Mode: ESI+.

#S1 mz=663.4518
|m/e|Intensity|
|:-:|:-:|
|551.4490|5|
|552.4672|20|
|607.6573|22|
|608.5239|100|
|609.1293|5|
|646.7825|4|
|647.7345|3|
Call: The ion is C42H64O4P+. A better scan would help confirm this. Much of the strong signal is not assigned to this ion. It comes off at 1542 s.

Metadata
Organism or sample type: Homo sapiens
Instrument: LTQ Orbitrap Velos
Study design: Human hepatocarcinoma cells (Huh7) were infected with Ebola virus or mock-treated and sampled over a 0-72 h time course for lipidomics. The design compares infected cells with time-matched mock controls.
Material: hepatocarcinoma cell line cells
Treatment: Ebola virus infection
Extract: chloroform/methanol lipid phase (MPLEx)
Method: lipidomics LC-MS/MS positive mode, LTQ Orbitrap Velos
Time: 0 h
Dataset: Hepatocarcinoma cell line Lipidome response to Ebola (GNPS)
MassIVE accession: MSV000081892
